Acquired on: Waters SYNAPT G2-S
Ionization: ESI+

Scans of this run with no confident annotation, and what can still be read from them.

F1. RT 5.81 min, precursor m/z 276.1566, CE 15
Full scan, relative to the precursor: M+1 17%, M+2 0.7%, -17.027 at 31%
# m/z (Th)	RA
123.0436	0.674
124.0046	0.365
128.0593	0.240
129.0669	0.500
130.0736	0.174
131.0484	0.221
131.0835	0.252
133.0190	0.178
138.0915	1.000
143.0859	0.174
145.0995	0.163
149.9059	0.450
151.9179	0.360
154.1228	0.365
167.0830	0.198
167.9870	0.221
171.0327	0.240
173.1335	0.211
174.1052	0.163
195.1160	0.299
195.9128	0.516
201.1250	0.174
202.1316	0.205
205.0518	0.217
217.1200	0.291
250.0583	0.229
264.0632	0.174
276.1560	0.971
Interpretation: Neutral losses: C2H5NO2 to 201.1250. No confident formula. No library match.

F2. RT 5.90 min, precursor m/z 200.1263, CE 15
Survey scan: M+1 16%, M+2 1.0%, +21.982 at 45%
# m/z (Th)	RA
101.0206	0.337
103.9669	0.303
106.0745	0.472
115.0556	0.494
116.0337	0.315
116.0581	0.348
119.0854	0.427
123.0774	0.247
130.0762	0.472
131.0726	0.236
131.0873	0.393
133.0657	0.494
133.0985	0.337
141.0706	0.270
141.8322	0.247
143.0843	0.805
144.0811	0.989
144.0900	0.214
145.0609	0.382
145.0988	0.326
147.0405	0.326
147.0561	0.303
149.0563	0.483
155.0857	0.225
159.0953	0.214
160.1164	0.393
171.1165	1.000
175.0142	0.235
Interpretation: Best ion formula, uncertain: C10H18NO3+. This scan alone may not settle the call. Much of the strong signal is not assigned to this ion.

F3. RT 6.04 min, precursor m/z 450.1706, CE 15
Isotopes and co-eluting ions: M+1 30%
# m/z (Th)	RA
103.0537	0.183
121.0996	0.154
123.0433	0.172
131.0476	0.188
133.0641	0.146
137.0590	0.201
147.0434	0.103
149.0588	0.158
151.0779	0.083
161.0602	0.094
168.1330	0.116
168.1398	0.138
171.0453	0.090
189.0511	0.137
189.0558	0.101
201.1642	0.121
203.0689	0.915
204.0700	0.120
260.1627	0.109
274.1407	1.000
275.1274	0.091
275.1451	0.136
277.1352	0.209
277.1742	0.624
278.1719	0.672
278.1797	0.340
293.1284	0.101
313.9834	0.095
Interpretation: Neutral losses: C6H8O6 to 274.1407. By mass alone: 168.1398 C10H18NO+. No confident formula. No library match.

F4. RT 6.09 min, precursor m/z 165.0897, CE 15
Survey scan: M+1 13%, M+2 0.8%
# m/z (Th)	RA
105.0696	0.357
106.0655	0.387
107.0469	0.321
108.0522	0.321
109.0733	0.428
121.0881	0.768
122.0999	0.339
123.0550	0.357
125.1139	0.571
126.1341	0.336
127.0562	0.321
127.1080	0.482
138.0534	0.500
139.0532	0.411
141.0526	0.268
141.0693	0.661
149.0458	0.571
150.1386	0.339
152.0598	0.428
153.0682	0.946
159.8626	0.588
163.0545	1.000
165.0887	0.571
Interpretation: Ion formula C10H13O2+; adduct and structure open. This scan alone may not settle the call. Much of the strong signal is not assigned to this ion.

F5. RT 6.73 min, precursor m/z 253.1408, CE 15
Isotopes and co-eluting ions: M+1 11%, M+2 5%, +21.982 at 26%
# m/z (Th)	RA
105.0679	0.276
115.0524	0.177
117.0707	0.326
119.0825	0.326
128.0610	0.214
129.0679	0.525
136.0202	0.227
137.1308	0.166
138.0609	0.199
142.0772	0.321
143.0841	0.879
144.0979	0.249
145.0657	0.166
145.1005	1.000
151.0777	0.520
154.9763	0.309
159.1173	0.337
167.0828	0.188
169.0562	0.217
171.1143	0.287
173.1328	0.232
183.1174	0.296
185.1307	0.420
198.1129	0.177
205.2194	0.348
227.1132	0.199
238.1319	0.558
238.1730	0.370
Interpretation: Best ion formula, uncertain: C14H21O4+. This scan alone may not settle the call. Much of the strong signal is not assigned to this ion.

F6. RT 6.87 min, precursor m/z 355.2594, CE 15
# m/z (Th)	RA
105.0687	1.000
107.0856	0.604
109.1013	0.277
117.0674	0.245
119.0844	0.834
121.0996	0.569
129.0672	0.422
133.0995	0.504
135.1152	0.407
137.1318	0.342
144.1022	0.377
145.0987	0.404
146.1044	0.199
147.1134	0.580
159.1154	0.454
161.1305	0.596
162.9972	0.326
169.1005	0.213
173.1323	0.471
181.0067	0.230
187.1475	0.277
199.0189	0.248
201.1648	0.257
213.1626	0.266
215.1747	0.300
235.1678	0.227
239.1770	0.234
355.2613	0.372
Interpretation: A weak lead: CAR 10:1, C17H31NO4, [M+CH3CN+H]+. Another ion of the same compound would help confirm this. The spectrum may be mixed.
Peak assignments: 105.0687 C8H9+; 107.0856 C8H11+; 109.1013 C8H13+; 119.0844 C9H11+; 129.0672 C5H9N2O2+; 137.1318 C10H17+; 144.1022 C7H14NO2+; 147.1134 C6H15N2O2+; 169.1005 C13H13+; 173.1323 C13H17+; 187.1475 C14H19+; 213.1626 C16H21+; 215.1747 C11H23N2O2+; 235.1678 C15H23O2+; 239.1770 C13H23N2O2+; 355.2613 C19H35N2O4+ precursor

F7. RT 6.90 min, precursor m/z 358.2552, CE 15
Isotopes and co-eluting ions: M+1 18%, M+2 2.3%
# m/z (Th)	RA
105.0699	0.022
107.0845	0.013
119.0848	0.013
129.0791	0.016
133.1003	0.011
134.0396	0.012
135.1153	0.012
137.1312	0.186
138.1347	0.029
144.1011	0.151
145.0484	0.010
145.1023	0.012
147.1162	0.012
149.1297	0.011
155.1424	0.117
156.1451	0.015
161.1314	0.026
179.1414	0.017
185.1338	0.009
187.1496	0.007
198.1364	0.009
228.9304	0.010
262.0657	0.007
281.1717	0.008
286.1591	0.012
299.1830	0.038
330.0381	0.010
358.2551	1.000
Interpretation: Neutral losses: C3H9N to 299.1830. By mass alone: 105.0699 C8H9+. No confident formula. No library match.

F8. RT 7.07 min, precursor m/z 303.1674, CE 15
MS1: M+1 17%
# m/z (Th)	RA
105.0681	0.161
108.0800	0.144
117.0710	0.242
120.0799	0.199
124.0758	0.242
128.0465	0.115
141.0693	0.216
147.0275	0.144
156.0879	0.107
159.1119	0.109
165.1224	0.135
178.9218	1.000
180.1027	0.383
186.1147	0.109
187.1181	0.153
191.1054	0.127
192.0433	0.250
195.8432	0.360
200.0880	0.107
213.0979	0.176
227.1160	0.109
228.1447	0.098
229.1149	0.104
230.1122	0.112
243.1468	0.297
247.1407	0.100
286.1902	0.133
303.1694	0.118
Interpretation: Best ion formula, uncertain: C17H23N2O3+. This scan alone may not settle the call. Much of the strong signal is not assigned to this ion.

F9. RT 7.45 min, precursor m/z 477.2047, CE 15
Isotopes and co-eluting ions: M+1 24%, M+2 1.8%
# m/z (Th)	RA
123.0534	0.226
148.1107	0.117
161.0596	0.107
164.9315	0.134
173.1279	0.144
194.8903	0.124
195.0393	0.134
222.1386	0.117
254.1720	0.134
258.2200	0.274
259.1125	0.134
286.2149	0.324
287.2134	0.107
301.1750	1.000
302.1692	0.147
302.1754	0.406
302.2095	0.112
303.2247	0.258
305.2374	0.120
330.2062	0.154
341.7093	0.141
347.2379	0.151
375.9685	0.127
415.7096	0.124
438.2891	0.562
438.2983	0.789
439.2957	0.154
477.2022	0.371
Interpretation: Neutral losses: C6H8O6 to 301.1750. No confident formula. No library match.

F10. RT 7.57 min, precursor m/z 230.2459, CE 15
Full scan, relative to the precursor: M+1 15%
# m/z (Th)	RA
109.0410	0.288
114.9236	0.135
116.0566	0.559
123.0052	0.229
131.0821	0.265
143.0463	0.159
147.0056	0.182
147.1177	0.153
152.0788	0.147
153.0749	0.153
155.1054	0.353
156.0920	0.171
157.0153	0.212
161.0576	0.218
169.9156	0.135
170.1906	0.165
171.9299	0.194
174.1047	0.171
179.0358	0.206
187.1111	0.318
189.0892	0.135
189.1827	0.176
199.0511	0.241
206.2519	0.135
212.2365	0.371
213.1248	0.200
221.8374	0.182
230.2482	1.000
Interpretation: Best ion formula, uncertain: C14H32NO+. This scan alone may not settle the call. Much of the strong signal is not assigned to this ion.

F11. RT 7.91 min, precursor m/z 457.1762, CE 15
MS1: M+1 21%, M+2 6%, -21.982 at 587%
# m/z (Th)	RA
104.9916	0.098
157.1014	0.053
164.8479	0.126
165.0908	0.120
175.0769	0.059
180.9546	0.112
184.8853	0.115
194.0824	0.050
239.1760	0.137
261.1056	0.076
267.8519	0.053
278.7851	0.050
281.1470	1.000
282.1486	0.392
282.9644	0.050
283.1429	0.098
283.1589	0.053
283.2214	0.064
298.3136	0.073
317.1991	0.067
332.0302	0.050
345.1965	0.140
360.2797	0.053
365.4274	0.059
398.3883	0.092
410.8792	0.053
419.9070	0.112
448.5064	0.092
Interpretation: Neutral losses: C6H8O6 to 281.1470. By mass alone: 157.1014 C12H13+. No confident formula. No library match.

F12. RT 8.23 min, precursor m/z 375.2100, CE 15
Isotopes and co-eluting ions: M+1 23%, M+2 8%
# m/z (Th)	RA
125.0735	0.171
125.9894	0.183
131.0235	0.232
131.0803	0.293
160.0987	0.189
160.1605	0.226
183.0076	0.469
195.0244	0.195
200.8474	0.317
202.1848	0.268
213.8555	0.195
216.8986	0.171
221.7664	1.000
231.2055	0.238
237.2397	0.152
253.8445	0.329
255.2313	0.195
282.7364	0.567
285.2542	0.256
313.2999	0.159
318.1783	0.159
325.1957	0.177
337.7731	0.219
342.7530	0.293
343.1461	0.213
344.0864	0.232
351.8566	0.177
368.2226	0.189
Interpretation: By mass alone: 131.0803 C5H11N2O2+. No confident formula. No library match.

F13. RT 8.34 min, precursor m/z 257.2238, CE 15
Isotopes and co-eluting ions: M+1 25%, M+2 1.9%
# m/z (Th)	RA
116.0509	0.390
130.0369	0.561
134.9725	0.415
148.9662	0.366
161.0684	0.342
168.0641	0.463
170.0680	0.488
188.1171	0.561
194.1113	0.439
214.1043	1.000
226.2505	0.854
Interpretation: Best ion formula, uncertain: C19H29+. This scan alone may not settle the call. Much of the strong signal is not assigned to this ion.

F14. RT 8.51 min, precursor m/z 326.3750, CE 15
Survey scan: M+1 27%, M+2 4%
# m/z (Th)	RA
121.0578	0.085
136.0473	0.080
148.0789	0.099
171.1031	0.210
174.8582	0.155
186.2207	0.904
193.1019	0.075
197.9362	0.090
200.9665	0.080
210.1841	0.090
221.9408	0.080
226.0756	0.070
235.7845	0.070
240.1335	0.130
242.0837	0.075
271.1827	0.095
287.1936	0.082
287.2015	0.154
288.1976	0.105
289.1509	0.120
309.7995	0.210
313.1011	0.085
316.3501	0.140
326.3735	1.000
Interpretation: Best ion formula, uncertain: C22H48N+. This scan alone may not settle the call.

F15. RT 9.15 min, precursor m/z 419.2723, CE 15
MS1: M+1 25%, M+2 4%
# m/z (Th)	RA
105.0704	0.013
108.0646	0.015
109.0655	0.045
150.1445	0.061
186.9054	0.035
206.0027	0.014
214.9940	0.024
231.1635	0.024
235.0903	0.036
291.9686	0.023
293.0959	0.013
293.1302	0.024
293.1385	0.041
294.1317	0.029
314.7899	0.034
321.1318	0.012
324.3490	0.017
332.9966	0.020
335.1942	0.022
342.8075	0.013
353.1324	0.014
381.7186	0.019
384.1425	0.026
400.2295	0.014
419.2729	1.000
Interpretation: By mass alone: 108.0646 C3H10NO3+, 105.0704 C8H9+. No confident formula. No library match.
